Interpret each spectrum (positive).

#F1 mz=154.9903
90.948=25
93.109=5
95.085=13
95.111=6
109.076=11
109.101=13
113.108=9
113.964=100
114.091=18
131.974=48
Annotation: Likely iron adduct ion: FeC4H7N2O+. RT = 7.6 min

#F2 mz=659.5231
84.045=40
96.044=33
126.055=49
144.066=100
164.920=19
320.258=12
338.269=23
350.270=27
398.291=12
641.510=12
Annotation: Ion C36H71N2O8+, likely [M+H]+ of C36H70N2O8; structure open. RT = 7.8 min

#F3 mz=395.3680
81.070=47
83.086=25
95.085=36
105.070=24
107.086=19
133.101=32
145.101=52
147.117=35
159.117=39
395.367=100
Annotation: Ion C29H47+, likely [M+H-2H2O]+ of C29H50O2; structure open. RT = 7.8 min

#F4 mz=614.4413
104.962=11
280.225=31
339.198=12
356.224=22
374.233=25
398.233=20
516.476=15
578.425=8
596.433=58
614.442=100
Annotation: Mass differences fit H2O to 596.433. Tentative composition C32H65NNaO6S+. RT = 7.8 min.
Candidates for C32H65NO6S [M+Na]+, with the chance of each: CC(C)CCCCCCCCCCCC(O)C(CS(=O)(=O)O)NC(=O)C(O)CCCCCCCCCCC(C)C: 19% | not listed: 81%

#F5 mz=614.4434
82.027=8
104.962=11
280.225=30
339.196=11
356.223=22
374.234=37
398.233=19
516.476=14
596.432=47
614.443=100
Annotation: Mass differences fit H2O to 596.432. Tentative composition C32H65NNaO6S+. RT = 7.9 min.
Candidates for C32H65NO6S [M+Na]+, with the chance of each: CC(C)CCCCCCCCCCCC(O)C(CS(=O)(=O)O)NC(=O)C(O)CCCCCCCCCCC(C)C: 19% | not listed: 81%

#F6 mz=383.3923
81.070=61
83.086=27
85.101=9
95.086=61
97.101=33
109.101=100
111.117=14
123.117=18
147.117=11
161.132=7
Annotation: Fragments with one fitting formula: 147.117 C11H15+, 111.117 C8H15+, 109.101 C8H13+, 97.101 C7H13+, 95.086 C7H11+, 85.101 C6H13+, 83.086 C6H11+, 81.070 C6H9+. RT = 8.0 min

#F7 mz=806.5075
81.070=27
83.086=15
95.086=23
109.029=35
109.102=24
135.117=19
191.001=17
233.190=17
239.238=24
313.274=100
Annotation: Fragments with one fitting formula: 135.117 C10H15+, 109.102 C8H13+, 109.029 C6H5O2+, 95.086 C7H11+, 83.086 C6H11+, 81.070 C6H9+. RT = 8.0 min

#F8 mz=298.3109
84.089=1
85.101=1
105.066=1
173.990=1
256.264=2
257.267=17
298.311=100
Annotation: Mass differences fit C3H6 to 256.264. Ion C19H40NO+, likely [M+H]+ of C19H39NO; structure open. RT = 8.0 min

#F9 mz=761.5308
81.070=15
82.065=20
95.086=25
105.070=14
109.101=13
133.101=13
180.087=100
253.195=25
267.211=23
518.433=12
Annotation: Fragments with one fitting formula: 133.101 C10H13+, 109.101 C8H13+, 105.070 C8H9+, 95.086 C7H11+, 82.065 C5H8N+, 81.070 C6H9+. RT = 8.1 min

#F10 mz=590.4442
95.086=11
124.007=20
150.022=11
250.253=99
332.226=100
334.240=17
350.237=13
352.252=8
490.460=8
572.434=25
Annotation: Mass differences fit H2O to 572.434. Ion C32H64NO6S+, likely [M+H]+ of C32H63NO6S; structure open. RT = 8.1 min.
Candidates, with the chance of each: CC(C)CCCCCCCCCC=CC(O)C(CS(=O)(=O)O)NC(=O)C(O)CCCCCCCCCCC(C)C as [M+H]+: 44% | CCCCCCCCCCCCC=CC(O)C(CS(=O)(=O)O)NC(=O)C(O)CCCCCCCCCCCCC as [M+H]+: 10% | RIF-1, CC(C)CCCCCCCCCCC(O)C(=O)NC(CS(=O)(=O)O)C(O)CC(O)CCCCCCCCCC(C)C as [M+H-H2O]+: 3% | not listed: 43%

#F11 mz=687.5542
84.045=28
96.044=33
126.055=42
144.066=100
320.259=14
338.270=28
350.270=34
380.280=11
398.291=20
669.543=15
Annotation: Mass differences fit H2O to 669.543. Ion C38H75N2O8+, likely [M+H]+ of C38H74N2O8; structure open. RT = 8.2 min.
Candidates for C38H74N2O8 [M+H]+, with the chance of each: CC(C)CCCCCCCCCCC(O)CC(=O)NC1C(O)OC(CO)C(O)C1NC(=O)CC(O)CCCCCCCCCCC(C)C (in silico): 6% | CCCCCCCCCCCCCC(O)CC(=O)NC1C(O)OC(CO)C(O)C1NC(=O)CC(O)CCCCCCCCCCCCC (in silico): 5% | not listed: 89%

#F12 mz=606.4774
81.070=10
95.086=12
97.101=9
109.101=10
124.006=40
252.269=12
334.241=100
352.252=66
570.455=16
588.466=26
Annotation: Mass differences fit H2O to 588.466. Ion C33H68NO6S+, likely [M+H]+ of C33H67NO6S; structure open. RT = 8.2 min.
Candidates for C33H67NO6S [M+H]+, with the chance of each: CC(C)CCCCCCCCCCCC(O)C(=O)NC(CS(=O)(=O)O)C(O)CCCCCCCCCCCC(C)C (in silico): 7% | CCCCCCCCCCCCCCC(O)C(=O)NC(CS(=O)(=O)O)C(O)CCCCCCCCCCCCCC: 4% | not listed: 89%

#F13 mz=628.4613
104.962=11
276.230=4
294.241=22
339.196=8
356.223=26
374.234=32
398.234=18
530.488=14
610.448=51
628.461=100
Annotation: Tentative composition C33H67NNaO6S+. RT = 8.2 min

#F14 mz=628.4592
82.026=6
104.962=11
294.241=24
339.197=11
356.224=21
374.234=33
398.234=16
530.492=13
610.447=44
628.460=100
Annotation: Mass differences fit H2O to 610.447. Tentative composition C33H67NNaO6S+. RT = 8.3 min

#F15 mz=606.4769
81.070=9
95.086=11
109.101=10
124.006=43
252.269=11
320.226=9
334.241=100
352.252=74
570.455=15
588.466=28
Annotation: Mass differences fit H2O to 588.466, 2 H2O to 570.455. Ion C33H68NO6S+, likely [M+H]+ of C33H67NO6S; structure open. RT = 8.3 min.
Candidates for C33H67NO6S [M+H]+, with the chance of each: CC(C)CCCCCCCCCCCC(O)C(=O)NC(CS(=O)(=O)O)C(O)CCCCCCCCCCCC(C)C (in silico): 7% | CCCCCCCCCCCCCCC(O)C(=O)NC(CS(=O)(=O)O)C(O)CCCCCCCCCCCCCC: 4% | not listed: 89%

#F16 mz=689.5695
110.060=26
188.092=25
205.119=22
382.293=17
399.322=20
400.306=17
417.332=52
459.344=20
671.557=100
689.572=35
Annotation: Mass differences fit H2O to 671.557. Ion C38H77N2O8+, likely [M+H]+ of C38H76N2O8; structure open. RT = 8.4 min

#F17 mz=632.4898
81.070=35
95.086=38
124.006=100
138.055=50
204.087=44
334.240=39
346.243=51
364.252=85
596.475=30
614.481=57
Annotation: Mass differences fit H2O to 614.481. Ion C35H70NO6S+, likely [M+H]+ of C35H69NO6S; structure open. Likely class: Fatty Acyls. RT = 8.4 min.
Candidates for C35H69NO6S [M+H]+, with the chance of each: CC(C)CCCCCCCCCCC=CC(O)C(CS(=O)(=O)O)NC(=O)CC(O)CCCCCCCCCCCC(C)C (in silico): 7% | CCCCCCCCCCCCCC=CC(O)C(CS(=O)(=O)O)NC(=O)C(O)CCCCCCCCCCCCCCC: 5% | not listed: 88%

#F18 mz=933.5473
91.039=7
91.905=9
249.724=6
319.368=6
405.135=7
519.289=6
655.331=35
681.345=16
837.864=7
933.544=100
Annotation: Tentative composition C49H83NaO13P+. RT = 8.4 min

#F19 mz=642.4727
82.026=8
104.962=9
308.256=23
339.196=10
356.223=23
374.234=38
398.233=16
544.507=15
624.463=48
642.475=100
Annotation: Mass differences fit H2O to 624.463. [M+Na]+ of C34H69NO6S; a weak lead is Sulfobacin A, CC(C)CCCCCCCCCCCC(O)CC(=O)NC(CS(=O)(=O)O)C(O)CCCCCCCCCCCC(C)C or something close to it. RT = 8.4 min.
Candidates for C34H69NO6S [M+Na]+, with the chance of each: Sulfobacin A, CC(C)CCCCCCCCCCCC(O)CC(=O)NC(CS(=O)(=O)O)C(O)CCCCCCCCCCCC(C)C: 53% | not listed: 47%

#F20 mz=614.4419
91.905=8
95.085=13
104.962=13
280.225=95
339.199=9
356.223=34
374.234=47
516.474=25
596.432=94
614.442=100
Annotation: Mass differences fit H2O to 596.432. Tentative composition C32H65NNaO6S+. RT = 8.4 min.
Candidates for C32H65NO6S [M+Na]+, with the chance of each: CC(C)CCCCCCCCCCCC(O)C(CS(=O)(=O)O)NC(=O)C(O)CCCCCCCCCCC(C)C: 19% | not listed: 81%

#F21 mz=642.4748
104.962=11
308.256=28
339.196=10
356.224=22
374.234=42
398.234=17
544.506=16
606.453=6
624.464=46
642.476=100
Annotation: Mass differences fit H2O to 624.464, 2 H2O to 606.453. [M+Na]+ of C34H69NO6S; a weak lead is Sulfobacin A, CC(C)CCCCCCCCCCCC(O)CC(=O)NC(CS(=O)(=O)O)C(O)CCCCCCCCCCCC(C)C or something close to it. RT = 8.5 min.
Candidates for C34H69NO6S [M+Na]+, with the chance of each: Sulfobacin A, CC(C)CCCCCCCCCCCC(O)CC(=O)NC(CS(=O)(=O)O)C(O)CCCCCCCCCCCC(C)C: 53% | not listed: 47%

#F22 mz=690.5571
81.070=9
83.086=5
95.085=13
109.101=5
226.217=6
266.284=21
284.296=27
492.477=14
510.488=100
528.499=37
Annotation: Fragments with one fitting formula: 109.101 C8H13+, 95.085 C7H11+, 83.086 C6H11+, 81.070 C6H9+. RT = 8.5 min

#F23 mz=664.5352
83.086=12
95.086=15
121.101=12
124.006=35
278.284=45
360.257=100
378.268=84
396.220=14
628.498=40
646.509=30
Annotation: Tentative composition C36H74NO9+. This ion alone may not settle the call. RT = 8.5 min

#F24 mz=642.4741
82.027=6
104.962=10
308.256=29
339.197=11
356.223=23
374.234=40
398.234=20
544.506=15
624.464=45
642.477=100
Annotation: Mass differences fit H2O to 624.464. [M+Na]+ of C34H69NO6S; a weak lead is Sulfobacin A, CC(C)CCCCCCCCCCCC(O)CC(=O)NC(CS(=O)(=O)O)C(O)CCCCCCCCCCCC(C)C or something close to it. RT = 8.5 min.
Candidates for C34H69NO6S [M+Na]+, with the chance of each: Sulfobacin A, CC(C)CCCCCCCCCCCC(O)CC(=O)NC(CS(=O)(=O)O)C(O)CCCCCCCCCCCC(C)C: 53% | not listed: 47%

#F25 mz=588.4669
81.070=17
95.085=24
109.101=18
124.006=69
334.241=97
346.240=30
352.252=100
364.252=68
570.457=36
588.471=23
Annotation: Mass differences fit H2O to 570.457. [M+H]+ of C33H65NO5S; a weak lead is CCCCCCC=CCCCCCCCC(=O)NC(CS(=O)(=O)O)C(O)CCCCCCCCCCCCCC or something close to it. RT = 8.6 min.
Candidates for C33H65NO5S [M+H]+, with the chance of each: CCCCCCC=CCCCCCCCC(=O)NC(CS(=O)(=O)O)C(O)CCCCCCCCCCCCCC: 55% | not listed: 45%

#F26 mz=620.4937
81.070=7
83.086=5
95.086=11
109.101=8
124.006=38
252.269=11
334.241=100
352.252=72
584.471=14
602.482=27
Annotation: Mass differences fit H2O to 602.482, 2 H2O to 584.471. [M+H]+ of C34H69NO6S; a weak lead is Sulfobacin A, CC(C)CCCCCCCCCCCC(O)CC(=O)NC(CS(=O)(=O)O)C(O)CCCCCCCCCCCC(C)C or something close to it. RT = 8.6 min.
Candidates for C34H69NO6S [M+H]+, with the chance of each: Sulfobacin A, CC(C)CCCCCCCCCCCC(O)CC(=O)NC(CS(=O)(=O)O)C(O)CCCCCCCCCCCC(C)C: 54% | CCCCCCCCCCCCCCCC(O)C(=O)NC(CS(=O)(=O)O)C(O)CCCCCCCCCCCCCC: 9% | not listed: 37%

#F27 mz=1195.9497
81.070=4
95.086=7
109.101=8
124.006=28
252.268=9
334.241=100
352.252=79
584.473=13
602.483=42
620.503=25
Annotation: Fragments with one fitting formula: 109.101 C8H13+, 95.086 C7H11+. RT = 8.6 min

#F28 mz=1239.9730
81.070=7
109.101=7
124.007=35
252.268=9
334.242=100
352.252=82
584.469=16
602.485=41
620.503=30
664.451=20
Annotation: Ion C68H139N2O12S2+, likely [2M+H]+ of C34H69NO6S; structure open. Likely class: Fatty Acyls. This ion alone may not settle the call. RT = 8.6 min

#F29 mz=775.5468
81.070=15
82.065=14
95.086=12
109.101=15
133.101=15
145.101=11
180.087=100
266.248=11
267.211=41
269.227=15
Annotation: Tentative composition C42H80O10P+. This ion alone may not settle the call. RT = 8.6 min

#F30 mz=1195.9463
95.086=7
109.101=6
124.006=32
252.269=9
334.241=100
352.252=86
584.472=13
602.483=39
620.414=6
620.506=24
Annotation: Fragments with one fitting formula: 109.101 C8H13+, 95.086 C7H11+. RT = 8.6 min

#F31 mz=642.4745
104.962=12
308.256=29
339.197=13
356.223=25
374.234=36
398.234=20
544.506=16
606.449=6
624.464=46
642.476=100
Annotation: Mass differences fit H2O to 624.464. [M+Na]+ of C34H69NO6S; a weak lead is Sulfobacin A, CC(C)CCCCCCCCCCCC(O)CC(=O)NC(CS(=O)(=O)O)C(O)CCCCCCCCCCCC(C)C or something close to it. RT = 8.6 min.
Candidates for C34H69NO6S [M+Na]+, with the chance of each: Sulfobacin A, CC(C)CCCCCCCCCCCC(O)CC(=O)NC(CS(=O)(=O)O)C(O)CCCCCCCCCCCC(C)C: 53% | not listed: 47%

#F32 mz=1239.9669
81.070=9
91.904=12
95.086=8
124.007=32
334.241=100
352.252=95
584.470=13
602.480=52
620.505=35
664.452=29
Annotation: Fragments with one fitting formula: 95.086 C7H11+, 81.070 C6H9+. RT = 8.6 min

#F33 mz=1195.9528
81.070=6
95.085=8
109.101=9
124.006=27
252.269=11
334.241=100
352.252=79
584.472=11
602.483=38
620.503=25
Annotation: Fragments with one fitting formula: 109.101 C8H13+, 95.085 C7H11+, 81.070 C6H9+. RT = 8.6 min

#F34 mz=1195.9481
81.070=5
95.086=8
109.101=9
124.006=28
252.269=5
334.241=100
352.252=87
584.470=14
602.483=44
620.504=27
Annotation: Fragments with one fitting formula: 109.101 C8H13+, 95.086 C7H11+, 81.070 C6H9+. RT = 8.7 min

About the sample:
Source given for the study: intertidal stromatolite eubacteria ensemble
Acquired on: Q Exactive
Preparation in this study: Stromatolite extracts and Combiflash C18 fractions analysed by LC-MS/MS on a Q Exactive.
Setting: intertidal pool
Title: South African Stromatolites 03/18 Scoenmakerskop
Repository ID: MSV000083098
